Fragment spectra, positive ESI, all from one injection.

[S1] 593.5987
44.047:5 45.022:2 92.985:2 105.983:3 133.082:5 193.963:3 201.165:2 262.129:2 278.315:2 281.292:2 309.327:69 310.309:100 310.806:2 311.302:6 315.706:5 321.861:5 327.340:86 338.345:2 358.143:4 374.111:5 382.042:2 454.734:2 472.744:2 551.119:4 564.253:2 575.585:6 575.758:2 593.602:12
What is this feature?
[M+H]+ of C38H76N2O2; a weak lead is CCCCCCCCCCCCCCCCCC(=O)NCCNC(=O)CCCCCCCCCCCCCCCCC or something close to it. Likely class: Fatty Acyls. A better scan would help confirm this. Elutes at 464 s.
Peak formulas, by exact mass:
- 309.327 C20H41N2+
- 310.309 C20H40NO+
- 575.585 C38H75N2O+ loss of H2O
- 593.602 precursor
Possible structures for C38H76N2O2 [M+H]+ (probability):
- CCCCCCCCCCCCCCCCCC(=O)NCCNC(=O)CCCCCCCCCCCCCCCCC, p=0.67
- none of these, p=0.33

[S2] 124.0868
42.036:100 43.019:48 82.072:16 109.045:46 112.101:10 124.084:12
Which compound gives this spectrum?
Best ion formula, uncertain: C6H10N3+. Some main peaks are unassigned, so the spectrum may be mixed. Elutes at 450 s.

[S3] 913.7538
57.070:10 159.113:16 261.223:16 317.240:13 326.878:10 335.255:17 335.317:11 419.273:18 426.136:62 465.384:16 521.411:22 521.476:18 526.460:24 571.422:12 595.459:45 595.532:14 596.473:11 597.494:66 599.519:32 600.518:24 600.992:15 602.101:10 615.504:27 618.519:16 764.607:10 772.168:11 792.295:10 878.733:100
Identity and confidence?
By mass alone: 159.113 C7H15N2O2+, 57.070 C4H9+. Formula: undetermined. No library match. Elutes at 477 s.

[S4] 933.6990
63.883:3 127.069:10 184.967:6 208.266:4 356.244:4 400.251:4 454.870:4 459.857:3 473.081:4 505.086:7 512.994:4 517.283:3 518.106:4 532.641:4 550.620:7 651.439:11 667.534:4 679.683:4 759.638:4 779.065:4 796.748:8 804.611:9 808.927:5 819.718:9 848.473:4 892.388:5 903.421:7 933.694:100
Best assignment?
Best ion formula, uncertain: C57H98KO7+. Another ion of the same compound would help confirm this. Elutes at 486 s.

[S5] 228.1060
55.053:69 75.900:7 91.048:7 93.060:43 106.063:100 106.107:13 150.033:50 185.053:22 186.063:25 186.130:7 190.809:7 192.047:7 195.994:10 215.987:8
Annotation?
Best ion formula, uncertain: C11H18NO2S+. This spectrum alone may not be enough to confirm it. Some main peaks are unassigned, so the spectrum may be mixed. Elutes at 411 s.

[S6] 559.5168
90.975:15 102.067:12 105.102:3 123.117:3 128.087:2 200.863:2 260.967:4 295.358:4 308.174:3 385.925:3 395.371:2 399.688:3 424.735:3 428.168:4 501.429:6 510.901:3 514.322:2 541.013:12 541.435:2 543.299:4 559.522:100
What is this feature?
By mass alone: 123.117 C9H15+, 105.102 C4H13N2O+. Formula: undetermined. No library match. Elutes at 424 s.

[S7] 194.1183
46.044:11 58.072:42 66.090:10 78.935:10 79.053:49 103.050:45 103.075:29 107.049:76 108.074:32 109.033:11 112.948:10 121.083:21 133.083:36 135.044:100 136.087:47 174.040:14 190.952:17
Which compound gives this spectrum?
Ion formula C11H16NO2+; adduct and structure open. Elutes at 452 s.

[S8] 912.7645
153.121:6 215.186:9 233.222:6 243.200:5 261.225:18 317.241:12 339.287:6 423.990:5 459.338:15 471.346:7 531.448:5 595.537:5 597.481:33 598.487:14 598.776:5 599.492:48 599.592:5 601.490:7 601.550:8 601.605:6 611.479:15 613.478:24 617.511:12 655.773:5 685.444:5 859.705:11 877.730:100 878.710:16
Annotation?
Best ion formula, uncertain: C57H102NO7+. Elutes at 481 s.

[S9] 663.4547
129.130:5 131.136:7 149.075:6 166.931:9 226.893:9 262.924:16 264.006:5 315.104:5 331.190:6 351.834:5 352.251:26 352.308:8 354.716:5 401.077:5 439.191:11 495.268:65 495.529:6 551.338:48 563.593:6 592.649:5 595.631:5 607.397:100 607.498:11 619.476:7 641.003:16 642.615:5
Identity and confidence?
Likely formula C42H63O4P ([M+H]+, ion C42H64O4P+). Elutes at 413 s.

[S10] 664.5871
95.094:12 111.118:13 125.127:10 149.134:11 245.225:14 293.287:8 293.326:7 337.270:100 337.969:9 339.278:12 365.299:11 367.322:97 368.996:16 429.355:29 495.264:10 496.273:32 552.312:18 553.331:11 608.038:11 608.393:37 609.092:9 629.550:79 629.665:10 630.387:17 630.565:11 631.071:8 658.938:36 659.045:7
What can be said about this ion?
Ion formula C41H78NO5+; adduct and structure open. Some main peaks are unassigned, so the spectrum may be mixed. Elutes at 431 s.

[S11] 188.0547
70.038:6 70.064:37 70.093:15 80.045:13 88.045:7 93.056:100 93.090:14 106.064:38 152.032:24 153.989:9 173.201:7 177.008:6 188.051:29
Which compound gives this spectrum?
Neutral losses: 2 H2O to 152.032. By mass alone: 70.064 C4H8N+. Possible markers: 70.064 (proline immonium). Formula: undetermined. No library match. Elutes at 436 s.

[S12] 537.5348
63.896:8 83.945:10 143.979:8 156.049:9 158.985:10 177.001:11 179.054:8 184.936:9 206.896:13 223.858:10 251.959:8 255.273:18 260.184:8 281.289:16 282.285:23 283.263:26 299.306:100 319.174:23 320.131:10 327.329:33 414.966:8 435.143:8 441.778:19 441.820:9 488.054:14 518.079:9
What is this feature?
Best ion formula, uncertain: C34H69N2O2+. A better scan would help confirm this. Elutes at 417 s.

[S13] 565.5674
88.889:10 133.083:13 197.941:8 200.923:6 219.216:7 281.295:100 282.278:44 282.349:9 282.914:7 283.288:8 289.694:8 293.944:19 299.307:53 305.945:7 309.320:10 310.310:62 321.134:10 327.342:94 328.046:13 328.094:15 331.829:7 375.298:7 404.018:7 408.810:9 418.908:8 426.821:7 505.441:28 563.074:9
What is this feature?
Likely formula C36H72N2O2 ([M+H]+, ion C36H73N2O2+). Elutes at 476 s.

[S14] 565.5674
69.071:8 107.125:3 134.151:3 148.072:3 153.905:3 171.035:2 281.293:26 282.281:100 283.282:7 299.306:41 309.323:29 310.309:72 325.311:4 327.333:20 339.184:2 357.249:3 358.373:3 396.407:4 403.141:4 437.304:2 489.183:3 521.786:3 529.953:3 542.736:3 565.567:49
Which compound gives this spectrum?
Ion formula C36H73N2O2+; adduct and structure open. A better scan would help confirm this. Elutes at 439 s.

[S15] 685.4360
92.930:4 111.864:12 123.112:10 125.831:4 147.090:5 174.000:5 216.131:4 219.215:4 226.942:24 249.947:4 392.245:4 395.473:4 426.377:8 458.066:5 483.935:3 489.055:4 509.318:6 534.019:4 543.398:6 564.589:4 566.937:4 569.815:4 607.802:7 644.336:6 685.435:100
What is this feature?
Ion formula C42H63NaO4P+; adduct and structure open. Another ion of the same compound would help confirm this. Elutes at 413 s.

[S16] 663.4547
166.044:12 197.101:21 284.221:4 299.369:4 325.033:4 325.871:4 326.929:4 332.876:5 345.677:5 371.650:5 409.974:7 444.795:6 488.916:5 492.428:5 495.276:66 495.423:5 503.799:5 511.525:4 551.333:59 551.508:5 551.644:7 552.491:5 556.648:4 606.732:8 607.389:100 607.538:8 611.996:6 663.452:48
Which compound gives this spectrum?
Likely Tris(2,4-di-tert-butylphenyl)phosphate, CC(C)(C)c1ccc(OP(=O)(Oc2ccc(C(C)(C)C)cc2C(C)(C)C)Oc2ccc(C(C)(C)C)cc2C(C)(C)C)c(C(C)(C)C)c1 or a close isomer (C42H63O4P, [M+H]+). Elutes at 463 s.

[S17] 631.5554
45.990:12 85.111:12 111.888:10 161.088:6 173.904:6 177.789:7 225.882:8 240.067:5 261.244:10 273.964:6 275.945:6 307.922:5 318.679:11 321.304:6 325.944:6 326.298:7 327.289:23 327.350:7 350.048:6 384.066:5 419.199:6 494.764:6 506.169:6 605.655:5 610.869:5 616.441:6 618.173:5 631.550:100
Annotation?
Ion formula C38H76KN2O2+; adduct and structure open. Another ion of the same compound would help confirm this. Elutes at 442 s.

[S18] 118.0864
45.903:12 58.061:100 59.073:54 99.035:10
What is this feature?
Ion formula C5H12NO2+; adduct and structure open. Some main peaks are unassigned, so the spectrum may be mixed. Elutes at 449 s.

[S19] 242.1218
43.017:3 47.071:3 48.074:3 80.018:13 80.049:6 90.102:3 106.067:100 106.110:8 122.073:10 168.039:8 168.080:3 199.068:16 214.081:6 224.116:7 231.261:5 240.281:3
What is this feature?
By mass alone: 168.039 C6H6N3O3+, 80.049 C5H6N+. Formula: undetermined. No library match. Elutes at 480 s.

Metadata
Source: Arabidopsis thaliana
Run details: method: Q-TOF positive MS/MS; genotype: transgenic line 133 (introduced gene)
Data set: Metabolomics Workbench ST000320 - GNPS - Single treatment gene impact on Arabidopsis metabolites
Accession: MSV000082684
